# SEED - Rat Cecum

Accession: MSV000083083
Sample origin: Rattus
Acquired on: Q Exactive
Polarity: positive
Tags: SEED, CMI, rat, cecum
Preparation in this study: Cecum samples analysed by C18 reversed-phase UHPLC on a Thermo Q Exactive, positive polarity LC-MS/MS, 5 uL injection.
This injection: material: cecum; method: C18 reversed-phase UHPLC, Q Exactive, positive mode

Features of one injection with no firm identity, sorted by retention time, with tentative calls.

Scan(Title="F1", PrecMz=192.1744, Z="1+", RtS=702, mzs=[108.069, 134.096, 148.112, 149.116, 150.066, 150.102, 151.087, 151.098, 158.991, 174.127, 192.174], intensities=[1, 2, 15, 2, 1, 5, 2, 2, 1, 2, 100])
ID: Composition C13H22N+; not identified further. This scan alone may not settle the call.
Peak assignments: 134.096 C9H12N+ | 148.112 C10H14N+ | 192.174 precursor

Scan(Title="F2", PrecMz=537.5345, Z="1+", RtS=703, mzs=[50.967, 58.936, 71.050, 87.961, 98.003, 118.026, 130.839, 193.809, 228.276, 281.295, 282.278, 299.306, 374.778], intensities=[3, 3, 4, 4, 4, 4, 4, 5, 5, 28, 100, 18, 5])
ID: C34H69N2O2+; most likely C34H68N2O2 as [M+H]+. No structure assigned. This scan alone may not settle the call.
Ranked candidates for C34H68N2O2 [M+H]+: N-[2-(hexadecanoylamino)ethyl]hexadecanamide, CCCCCCCCCCCCCCCC(=O)NCCNC(=O)CCCCCCCCCCCCCCC (30%) | 2-hexyl-N-[2-(2-hexyldecanoylamino)ethyl]decanamide, CCCCCCCCC(CCCCCC)C(=O)NCCNC(=O)C(CCCCCC)CCCCCCCC (16%) | 2-pentyl-N-[2-(2-pentylundecanoylamino)ethyl]undecanamide, CCCCCCCCCC(CCCCC)C(=O)NCCNC(=O)C(CCCCC)CCCCCCCCC (4%) | not listed (50%)
Peak assignments: 281.295 C18H37N2+ | 282.278 C18H36NO+ | 299.306 C18H39N2O+

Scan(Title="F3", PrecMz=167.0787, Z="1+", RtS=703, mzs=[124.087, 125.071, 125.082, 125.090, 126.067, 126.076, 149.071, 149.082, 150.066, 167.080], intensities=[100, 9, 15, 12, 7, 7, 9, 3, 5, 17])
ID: Low-mass fragments fit 125.082 C5H9N4+, 125.071 C6H9N2O+.

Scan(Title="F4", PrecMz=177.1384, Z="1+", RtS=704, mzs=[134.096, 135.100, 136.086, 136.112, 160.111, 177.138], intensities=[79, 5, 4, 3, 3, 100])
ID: C11H17N2+; most likely C11H16N2 as [M+H]+. No structure assigned.
Ranked candidates for C11H16N2 [M+H]+: 1-(3-Methylphenyl)piperazine, Cc1cccc(N2CCNCC2)c1 (20%) | 1-(4-methylphenyl)piperazine, Cc1ccc(N2CCNCC2)cc1 (5%) | Ortho-Methylphenylpiperazine, Cc1ccccc1N1CCNCC1 (3%) | 1-methyl-3-phenylpiperazine, CN1CCNC(c2ccccc2)C1 (3%) | not listed (69%)
Peak assignments: 134.096 C9H12N+ | 177.138 precursor

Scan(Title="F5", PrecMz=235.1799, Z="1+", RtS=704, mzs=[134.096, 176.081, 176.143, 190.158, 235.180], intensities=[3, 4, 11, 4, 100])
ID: C14H23N2O+; most likely C14H22N2O as [M+H]+. No structure assigned.
Ranked candidates for C14H22N2O [M+H]+: 3-(2-methyl-6-propan-2-ylanilino)butanamide, Cc1cccc(C(C)C)c1NC(C)CC(N)=O (11%) | Cc1c2c(c(C)n1C)C(C)(C(N)=O)CC2(C)C (3%) | not listed (86%)
Peak assignments: 134.096 C9H12N+ | 176.143 C12H18N+ | 190.158 C13H20N+ | 235.180 precursor

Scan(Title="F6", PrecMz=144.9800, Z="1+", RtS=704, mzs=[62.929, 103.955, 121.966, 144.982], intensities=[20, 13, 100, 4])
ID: Likely inorganic or metal-containing ion. This scan alone may not settle the call.

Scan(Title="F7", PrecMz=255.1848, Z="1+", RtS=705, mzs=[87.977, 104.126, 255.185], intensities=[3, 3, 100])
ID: Composition C17H23N2+; not identified further. This scan alone may not settle the call.

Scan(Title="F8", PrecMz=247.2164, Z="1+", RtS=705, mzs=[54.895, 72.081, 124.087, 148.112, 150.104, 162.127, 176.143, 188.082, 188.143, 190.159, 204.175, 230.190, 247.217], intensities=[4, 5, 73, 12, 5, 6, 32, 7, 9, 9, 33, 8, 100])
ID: Losses from the precursor: NH3 to 230.190, C3H9N to 188.143. Low-mass fragments fit 162.127 C11H16N+, 148.112 C10H14N+, 72.081 C4H10N+.

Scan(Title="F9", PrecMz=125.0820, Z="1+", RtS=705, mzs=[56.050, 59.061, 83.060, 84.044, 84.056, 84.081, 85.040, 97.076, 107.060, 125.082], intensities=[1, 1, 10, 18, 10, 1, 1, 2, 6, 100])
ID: Tentative composition C5H9N4+.

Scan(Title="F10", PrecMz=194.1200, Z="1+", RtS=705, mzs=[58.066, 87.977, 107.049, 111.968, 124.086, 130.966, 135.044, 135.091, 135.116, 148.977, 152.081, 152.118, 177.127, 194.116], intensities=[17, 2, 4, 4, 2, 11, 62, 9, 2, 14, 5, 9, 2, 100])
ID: Low-mass fragments fit 58.066 C3H8N+.

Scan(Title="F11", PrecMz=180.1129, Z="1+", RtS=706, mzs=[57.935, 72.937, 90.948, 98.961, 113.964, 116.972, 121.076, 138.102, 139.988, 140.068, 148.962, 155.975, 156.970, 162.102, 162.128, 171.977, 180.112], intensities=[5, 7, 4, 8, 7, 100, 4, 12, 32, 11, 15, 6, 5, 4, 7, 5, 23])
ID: Tentative composition C9H14N3O+. This scan alone may not settle the call. Much of the strong signal is not assigned to this ion.

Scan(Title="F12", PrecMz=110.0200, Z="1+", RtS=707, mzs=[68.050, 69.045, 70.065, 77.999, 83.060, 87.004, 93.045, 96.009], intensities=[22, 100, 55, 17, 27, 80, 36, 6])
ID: No annotation.

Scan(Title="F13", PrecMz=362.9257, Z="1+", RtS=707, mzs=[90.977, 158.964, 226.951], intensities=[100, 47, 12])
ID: Likely salt cluster ion: C5H5O10Na6+.

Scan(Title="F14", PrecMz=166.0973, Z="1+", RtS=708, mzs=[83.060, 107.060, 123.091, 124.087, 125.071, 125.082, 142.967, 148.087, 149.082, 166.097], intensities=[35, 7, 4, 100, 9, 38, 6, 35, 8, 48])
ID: C8H12N3O+; most likely C8H11N3O as [M+H]+. No structure assigned.
Ranked candidates for C8H11N3O [M+H]+: N-(2,5-dimethylpyrimidin-4-yl)acetamide, CC(=O)Nc1nc(C)ncc1C (in silico) (9%) | CC(=O)Nc1cnc(C)nc1C (in silico) (4%) | CC(=O)Nc1nc(C)cnc1C (in silico) (4%) | not listed (83%)
Peak assignments: 83.060 C4H7N2+ | 107.060 C6H7N2+ | 124.087 C6H10N3+ | 125.071 C6H9N2O+ | 148.087 C8H10N3+ | 166.097 precursor

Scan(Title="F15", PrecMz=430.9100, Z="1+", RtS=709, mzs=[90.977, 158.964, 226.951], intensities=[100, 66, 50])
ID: Likely inorganic or metal-containing ion.

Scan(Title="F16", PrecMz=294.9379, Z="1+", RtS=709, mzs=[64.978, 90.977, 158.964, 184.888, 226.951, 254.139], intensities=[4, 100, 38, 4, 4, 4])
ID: Likely inorganic or metal-containing ion.

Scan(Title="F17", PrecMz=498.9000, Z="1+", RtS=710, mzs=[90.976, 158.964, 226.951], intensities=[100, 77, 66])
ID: Likely salt cluster ion: C7H3O10F6Na6+.

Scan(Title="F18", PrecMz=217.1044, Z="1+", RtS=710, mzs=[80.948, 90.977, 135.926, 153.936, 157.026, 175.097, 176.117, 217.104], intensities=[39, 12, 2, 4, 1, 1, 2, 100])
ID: Likely inorganic or metal-containing ion. This scan alone may not settle the call.

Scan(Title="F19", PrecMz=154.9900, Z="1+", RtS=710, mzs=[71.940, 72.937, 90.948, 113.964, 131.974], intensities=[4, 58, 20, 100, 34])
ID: Likely inorganic or metal-containing ion.

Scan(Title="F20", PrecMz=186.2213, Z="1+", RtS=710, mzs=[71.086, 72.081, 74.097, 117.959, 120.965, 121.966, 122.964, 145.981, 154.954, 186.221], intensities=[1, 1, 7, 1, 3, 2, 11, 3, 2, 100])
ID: Tentative composition C12H28N+.

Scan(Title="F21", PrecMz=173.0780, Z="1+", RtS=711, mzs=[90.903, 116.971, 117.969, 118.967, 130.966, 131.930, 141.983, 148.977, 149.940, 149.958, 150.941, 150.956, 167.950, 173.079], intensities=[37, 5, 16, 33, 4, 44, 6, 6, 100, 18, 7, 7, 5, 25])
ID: Likely inorganic or metal-containing ion.

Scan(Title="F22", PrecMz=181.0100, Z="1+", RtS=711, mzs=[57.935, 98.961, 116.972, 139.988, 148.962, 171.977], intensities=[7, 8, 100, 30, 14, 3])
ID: Likely inorganic or metal-containing ion.

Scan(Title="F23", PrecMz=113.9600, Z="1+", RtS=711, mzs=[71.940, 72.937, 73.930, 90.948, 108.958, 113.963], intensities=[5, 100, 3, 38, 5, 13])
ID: Likely inorganic or metal-containing ion.

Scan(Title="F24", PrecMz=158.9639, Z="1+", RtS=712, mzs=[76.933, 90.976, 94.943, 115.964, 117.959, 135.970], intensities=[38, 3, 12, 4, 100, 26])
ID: Likely inorganic or metal-containing ion.

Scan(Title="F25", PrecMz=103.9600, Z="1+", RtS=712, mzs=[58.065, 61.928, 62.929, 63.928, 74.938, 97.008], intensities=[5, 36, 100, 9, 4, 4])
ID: Likely inorganic or metal-containing ion.
